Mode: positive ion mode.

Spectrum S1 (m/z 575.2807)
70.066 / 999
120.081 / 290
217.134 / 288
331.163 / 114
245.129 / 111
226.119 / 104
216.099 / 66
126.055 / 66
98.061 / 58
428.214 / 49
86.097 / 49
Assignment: [M+H]+ of C27H38N6O8; probably NC(=O)CCC(NC(=O)C1CCCN1C(=O)C1CCCN1C(=O)C(N)Cc1ccccc1)C(=O)NC(CO)C(=O)O or a near isomer. Likely class: Polypeptides. (p = 0.73). tR 2.5 min.
Possible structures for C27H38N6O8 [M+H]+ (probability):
NC(=O)CCC(NC(=O)C1CCCN1C(=O)C1CCCN1C(=O)C(N)Cc1ccccc1)C(=O)NC(CO)C(=O)O (73%)
none of these (27%)
Peak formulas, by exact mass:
70.066: C4H8N+
86.097: C5H12N+
98.061: C5H8NO+
120.081: C8H10N+
126.055: C6H8NO2+
216.099: C8H14N3O4+
217.134: C13H17N2O+
226.119: C10H16N3O3+
245.129: C14H17N2O2+
331.163: C13H23N4O6+
428.214: C18H30N5O7+

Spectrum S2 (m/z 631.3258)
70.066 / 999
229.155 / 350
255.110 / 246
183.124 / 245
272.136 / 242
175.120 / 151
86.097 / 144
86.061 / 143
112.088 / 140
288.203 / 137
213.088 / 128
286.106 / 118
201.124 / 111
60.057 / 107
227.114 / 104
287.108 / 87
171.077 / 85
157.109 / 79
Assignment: Tentative composition C26H47N8O8S+. (p = 0.78). tR 2.5 min.
Peak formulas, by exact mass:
70.066: C4H8N+
86.061: C4H8NO+
86.097: C5H12N+
112.088: C5H10N3+
157.109: C6H13N4O+
171.077: C7H11N2O3+
175.120: C6H15N4O2+
183.124: C8H15N4O+
201.124: C9H17N2O3+
229.155: C11H21N2O3+
255.110: C10H15N4O4+

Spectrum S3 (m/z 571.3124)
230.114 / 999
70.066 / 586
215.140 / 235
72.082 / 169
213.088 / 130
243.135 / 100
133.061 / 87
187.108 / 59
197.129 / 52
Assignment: By mass alone: 72.082 C4H10N+, 70.066 C4H8N+. Commonly read as 70.066 (proline immonium), though other structures fit. No confident formula. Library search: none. tR 2.5 min.

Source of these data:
Organism: Bifidobacterium longum
MS platform: Q Exactive
Study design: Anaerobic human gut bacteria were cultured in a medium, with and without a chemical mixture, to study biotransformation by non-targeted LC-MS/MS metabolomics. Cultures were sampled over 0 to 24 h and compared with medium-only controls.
Time: 6 h
Treatment: no chemical mixture (control)
Extract: methanol-water 1:1
Strain: ATCC 15697
Method: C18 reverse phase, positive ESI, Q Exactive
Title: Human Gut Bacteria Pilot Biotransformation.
